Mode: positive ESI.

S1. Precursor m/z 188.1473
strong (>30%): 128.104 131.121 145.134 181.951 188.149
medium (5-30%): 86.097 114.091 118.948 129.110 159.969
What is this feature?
By mass alone: 86.097 C5H12N+. Often a marker: 86.097 (leucine or isoleucine immonium); isomers are possible. Formula: undetermined. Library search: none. Retention time: 0.7 min.

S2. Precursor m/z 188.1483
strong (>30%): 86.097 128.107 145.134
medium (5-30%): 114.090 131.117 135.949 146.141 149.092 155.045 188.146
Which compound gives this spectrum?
By mass alone: 146.141 C5H16N5+, 86.097 C5H12N+. Often a marker: 86.097 (leucine or isoleucine immonium); isomers are possible. Formula: undetermined. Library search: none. Retention time: 0.8 min.

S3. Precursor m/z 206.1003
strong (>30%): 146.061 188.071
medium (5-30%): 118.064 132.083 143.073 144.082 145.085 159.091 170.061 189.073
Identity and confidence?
By mass alone: 144.082 C10H10N+. Formula: undetermined. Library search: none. Retention time: 1.0 min.

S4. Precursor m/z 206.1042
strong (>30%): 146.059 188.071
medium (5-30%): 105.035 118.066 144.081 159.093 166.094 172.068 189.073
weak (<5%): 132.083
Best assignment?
By mass alone: 144.081 C10H10N+. Formula: undetermined. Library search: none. Retention time: 1.0 min.

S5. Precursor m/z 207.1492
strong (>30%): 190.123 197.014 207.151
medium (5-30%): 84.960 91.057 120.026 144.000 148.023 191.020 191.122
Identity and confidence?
Likely formula C12H18N2O ([M+H]+, ion C12H19N2O+). Retention time: 1.1 min.

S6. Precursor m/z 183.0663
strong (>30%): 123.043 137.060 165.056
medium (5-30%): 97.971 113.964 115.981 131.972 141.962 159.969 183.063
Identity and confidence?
Likely formula C9H10O4 ([M+H]+, ion C9H11O4+). A better scan would help confirm this. Retention time: 1.1 min.
Possible structures for C9H10O4 [M+H]+ (probability): 23% 3,5-Dihydroxyphenylpropionoic acid, O=C(O)CCc1cc(O)cc(O)c1; 17% Dihydrocaffeic acid, O=C(O)CCc1ccc(O)c(O)c1; 6% 4-Hydroxyphenyllactic acid, CC(O)(C(=O)O)c1ccc(O)cc1; 4% O=C(O)CCc1ccc(O)cc1O; 50% not listed
Peaks: 123.043: C7H7O2+ (C2H4O2 lost); 137.060: C8H9O2+ (CH2O2 lost); 165.056: C9H9O3+ (H2O lost)

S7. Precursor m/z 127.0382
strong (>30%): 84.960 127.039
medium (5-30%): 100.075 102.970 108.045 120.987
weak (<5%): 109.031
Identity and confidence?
Likely inorganic or metal-containing ion. Retention time: 1.2 min.

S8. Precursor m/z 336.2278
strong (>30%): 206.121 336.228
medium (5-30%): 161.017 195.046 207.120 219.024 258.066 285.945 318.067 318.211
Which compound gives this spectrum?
The ion is C18H30N3O3+. A better scan would help confirm this. Retention time: 1.4 min.

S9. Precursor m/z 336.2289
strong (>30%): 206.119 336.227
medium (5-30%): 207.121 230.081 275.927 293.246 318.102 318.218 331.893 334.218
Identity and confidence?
Ion formula probably C18H30N3O3+. Retention time: 1.4 min.
Peaks: 206.119: C12H16NO2+; 318.218: C18H28N3O2+ (H2O lost); 336.227: C18H30N3O3+ (precursor)

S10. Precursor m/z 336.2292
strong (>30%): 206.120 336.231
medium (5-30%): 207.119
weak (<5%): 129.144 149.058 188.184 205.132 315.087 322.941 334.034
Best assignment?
The ion is C18H30N3O3+. A better scan would help confirm this. Retention time: 1.5 min.

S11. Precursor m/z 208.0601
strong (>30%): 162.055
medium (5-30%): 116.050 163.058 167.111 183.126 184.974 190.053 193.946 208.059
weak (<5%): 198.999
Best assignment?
Likely formula C10H9NO4 ([M+H]+, ion C10H10NO4+). A better scan would help confirm this. Retention time: 1.5 min.
Peaks: 116.050: C8H6N+ (C2H4O4 lost); 162.055: C9H8NO2+ (CH2O2 lost); 208.059: C10H10NO4+ (precursor)

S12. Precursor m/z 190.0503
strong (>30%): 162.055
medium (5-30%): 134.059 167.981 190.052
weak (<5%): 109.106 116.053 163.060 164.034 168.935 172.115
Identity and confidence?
Likely formula C10H7NO3 ([M+H]+, ion C10H8NO3+). A better scan would help confirm this. Retention time: 1.6 min.
Possible structures for C10H7NO3 [M+H]+ (probability): 25% Kynurenic acid, O=C(O)c1cc(=O)c2ccccc2[nH]1; 7% 8-hydroxy-2-quinolinecarboxylic acid, O=C(O)c1ccc2cccc(O)c2n1; 68% not listed
Peaks: 134.059: C8H8NO+ (C2O2 lost); 162.055: C9H8NO2+ (CO lost); 190.052: C10H8NO3+ (precursor)

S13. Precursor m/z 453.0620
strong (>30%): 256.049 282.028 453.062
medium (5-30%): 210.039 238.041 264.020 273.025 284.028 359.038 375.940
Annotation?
Candidate ion formulas, none certain: C18H17N2O10S+, score 0.10. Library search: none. Retention time: 1.6 min.

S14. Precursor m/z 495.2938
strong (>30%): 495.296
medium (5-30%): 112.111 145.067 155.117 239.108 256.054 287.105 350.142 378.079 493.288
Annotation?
By mass alone: 112.111 C7H14N+. Formula: undetermined. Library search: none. Retention time: 1.7 min.

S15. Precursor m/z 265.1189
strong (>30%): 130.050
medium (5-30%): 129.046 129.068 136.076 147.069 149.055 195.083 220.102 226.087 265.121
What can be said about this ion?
Tentatively Phenylacetylglutamine, NC(=O)CCC(NC(=O)Cc1ccccc1)C(=O)O (C13H16N2O4, [M+H]+). Class: Carboxylic acids and derivatives. Retention time: 1.7 min.
Possible structures for C13H16N2O4 [M+H]+ (probability): 58% Phenylacetylglutamine, NC(=O)CCC(NC(=O)Cc1ccccc1)C(=O)O; 42% not listed
Peaks: 130.050: C5H8NO3+; 136.076: C8H10NO+; 149.055: C4H9N2O4+; 265.121: C13H17N2O4+ (precursor)

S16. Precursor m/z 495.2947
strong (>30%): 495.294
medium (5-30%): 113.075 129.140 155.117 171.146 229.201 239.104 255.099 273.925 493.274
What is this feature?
By mass alone: 129.140 C7H17N2+. Formula: undetermined. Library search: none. Retention time: 1.7 min.

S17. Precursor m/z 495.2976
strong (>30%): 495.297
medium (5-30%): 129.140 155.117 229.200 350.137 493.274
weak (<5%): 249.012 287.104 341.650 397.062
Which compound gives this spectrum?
Formula: undetermined. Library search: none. Retention time: 1.7 min.

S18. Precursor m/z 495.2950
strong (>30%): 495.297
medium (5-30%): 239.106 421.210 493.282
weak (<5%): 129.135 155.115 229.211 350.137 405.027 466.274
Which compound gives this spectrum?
Formula: undetermined. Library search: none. Retention time: 1.7 min.

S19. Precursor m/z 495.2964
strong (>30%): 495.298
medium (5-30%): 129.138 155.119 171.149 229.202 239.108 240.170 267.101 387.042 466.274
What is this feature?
Ion formula probably C28H39N4O4+. This spectrum alone may not be enough to confirm it. Retention time: 1.8 min.
Peaks: 129.138: C7H17N2+; 155.119: C8H15N2O+; 171.149: C9H19N2O+; 229.202: C11H25N4O+; 239.108: C16H15O2+; 240.170: C12H22N3O2+; 267.101: C17H15O3+; 466.274: C27H36N3O4+ (CH3N lost); 495.298: C28H39N4O4+ (precursor)

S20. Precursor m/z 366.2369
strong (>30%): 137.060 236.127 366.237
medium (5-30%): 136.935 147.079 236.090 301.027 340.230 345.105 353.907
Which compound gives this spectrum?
Likely formula C19H31N3O4 ([M+H]+, ion C19H32N3O4+). Class: Phenols. A better scan would help confirm this. Retention time: 1.9 min.
Possible structures for C19H31N3O4 [M+H]+ (probability): 16% COc1cc(CCC(=O)NCCCNCCCCNC(C)=O)ccc1O (in silico); 84% not listed
Peaks: 137.060: C8H9O2+; 236.127: C13H18NO3+; 366.237: C19H32N3O4+ (precursor)

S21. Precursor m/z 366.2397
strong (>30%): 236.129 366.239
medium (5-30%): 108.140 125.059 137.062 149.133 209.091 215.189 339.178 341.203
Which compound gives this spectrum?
Likely formula C19H31N3O4 ([M+H]+, ion C19H32N3O4+). Class: Phenols. A better scan would help confirm this. Retention time: 1.9 min.
Possible structures for C19H31N3O4 [M+H]+ (probability): 18% COc1cc(CCC(=O)NCCCNCCCCNC(C)=O)ccc1O (in silico); 82% not listed
Peaks: 125.059: C7H9O2+; 149.133: C11H17+; 209.091: C10H13N2O3+; 236.129: C13H18NO3+; 366.239: C19H32N3O4+ (precursor)

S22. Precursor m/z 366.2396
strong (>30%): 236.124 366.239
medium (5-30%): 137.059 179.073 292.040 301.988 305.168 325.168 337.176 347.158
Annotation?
The ion is C19H32N3O4+. A better scan would help confirm this. Retention time: 1.9 min.

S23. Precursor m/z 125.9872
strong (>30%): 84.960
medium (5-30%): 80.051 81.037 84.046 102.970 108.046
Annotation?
Reads as calcium adduct ion (CaC3H4NO2+). Retention time: 2.1 min.

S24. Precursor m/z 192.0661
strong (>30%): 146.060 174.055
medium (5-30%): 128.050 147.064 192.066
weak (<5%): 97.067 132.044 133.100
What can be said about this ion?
[M+H]+ of C10H9NO3, probably (2-oxo-2,3-dihydro-1H-indol-3-yl)acetic acid, O=C(O)CC1C(O)=Nc2ccccc21. Class: Indoles and derivatives. Retention time: 2.1 min.
Possible structures for C10H9NO3 [M+H]+ (probability): 78% (2-oxo-2,3-dihydro-1H-indol-3-yl)acetic acid, O=C(O)CC1C(O)=Nc2ccccc21; 3% 4-hydroxy-1,2-dihydroquinoline-2-carboxylic acid, O=C(O)C1C=C(O)c2ccccc2N1; 19% not listed
Peaks: 128.050: C9H6N+ (CH2O2 + H2O lost); 146.060: C9H8NO+ (CH2O2 lost); 174.055: C10H8NO2+ (H2O lost); 192.066: C10H10NO3+ (precursor)

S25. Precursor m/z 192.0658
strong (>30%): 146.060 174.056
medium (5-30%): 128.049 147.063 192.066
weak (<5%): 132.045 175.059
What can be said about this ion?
[M+H]+ of C10H9NO3, probably (2-oxo-2,3-dihydro-1H-indol-3-yl)acetic acid, O=C(O)CC1C(O)=Nc2ccccc21. Class: Indoles and derivatives. Retention time: 2.2 min.
Possible structures for C10H9NO3 [M+H]+ (probability): 78% (2-oxo-2,3-dihydro-1H-indol-3-yl)acetic acid, O=C(O)CC1C(O)=Nc2ccccc21; 3% 4-hydroxy-1,2-dihydroquinoline-2-carboxylic acid, O=C(O)C1C=C(O)c2ccccc2N1; 19% not listed
Peaks: 128.049: C9H6N+ (CH2O2 + H2O lost); 146.060: C9H8NO+ (CH2O2 lost); 174.056: C10H8NO2+ (H2O lost); 192.066: C10H10NO3+ (precursor)

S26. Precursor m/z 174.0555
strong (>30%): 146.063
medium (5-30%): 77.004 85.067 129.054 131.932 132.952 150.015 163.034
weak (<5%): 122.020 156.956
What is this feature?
The ion is C10H8NO2+. A better scan would help confirm this. Retention time: 2.2 min.

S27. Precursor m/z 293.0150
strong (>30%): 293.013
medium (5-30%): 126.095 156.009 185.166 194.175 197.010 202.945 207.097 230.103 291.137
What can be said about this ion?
Ion formula probably C9H10N4NaO2S2+. A better scan would help confirm this. Retention time: 2.2 min.

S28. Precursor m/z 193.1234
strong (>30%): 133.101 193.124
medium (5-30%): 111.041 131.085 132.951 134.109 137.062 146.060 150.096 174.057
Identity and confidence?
Likely formula C12H16O2 ([M+H]+, ion C12H17O2+). Retention time: 2.3 min.
Possible structures for C12H16O2 [M+H]+ (probability): 15% CC(=O)OC1CC2CC1C1CC=CC21; 9% 8-tricyclo[5.2.1.02,6]dec-4-enyl acetate, CC(=O)OC1CC2CC1C1C=CCC21; 76% not listed
Peaks: 131.085: C10H11+ (C2H6O2 lost); 133.101: C10H13+ (C2H4O2 lost); 193.124: C12H17O2+ (precursor)

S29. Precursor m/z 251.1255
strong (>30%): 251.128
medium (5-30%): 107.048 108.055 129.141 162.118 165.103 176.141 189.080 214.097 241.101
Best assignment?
Ion formula probably C12H20NaO4+. A better scan would help confirm this. Retention time: 2.3 min.

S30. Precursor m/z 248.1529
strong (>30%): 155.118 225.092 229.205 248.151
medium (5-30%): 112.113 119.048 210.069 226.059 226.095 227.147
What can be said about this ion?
By mass alone: 112.113 C7H14N+. Formula: undetermined. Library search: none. Retention time: 2.3 min.

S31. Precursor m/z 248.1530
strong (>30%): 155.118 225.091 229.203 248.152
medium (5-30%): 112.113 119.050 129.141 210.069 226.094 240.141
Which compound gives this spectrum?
By mass alone: 112.113 C7H14N+. Formula: undetermined. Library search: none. Retention time: 2.3 min.

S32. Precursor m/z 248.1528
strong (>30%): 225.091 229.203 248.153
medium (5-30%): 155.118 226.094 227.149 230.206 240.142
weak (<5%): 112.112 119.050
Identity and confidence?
By mass alone: 112.112 C7H14N+. Formula: undetermined. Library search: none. Retention time: 2.4 min.

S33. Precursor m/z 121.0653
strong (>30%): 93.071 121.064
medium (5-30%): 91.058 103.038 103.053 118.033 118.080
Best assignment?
The ion is C8H9O+. A better scan would help confirm this. Retention time: 2.4 min.
Peaks: 93.071: C7H9+ (CO lost); 103.053: C8H7+ (H2O lost); 121.064: C8H9O+ (precursor)

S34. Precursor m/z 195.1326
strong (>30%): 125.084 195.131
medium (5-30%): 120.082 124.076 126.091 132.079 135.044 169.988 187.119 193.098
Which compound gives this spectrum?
Formula: undetermined. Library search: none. Retention time: 2.4 min.

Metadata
Organism: Homo sapiens
Mass spectrometer: impact
Sample metadata: material: feces; extract: ethanol-water (9:1); time: day 18; method: C18 reverse phase, ESI positive, Maxis Impact HD; clinical group: healthy
Project: Malawi Legume Study
Repository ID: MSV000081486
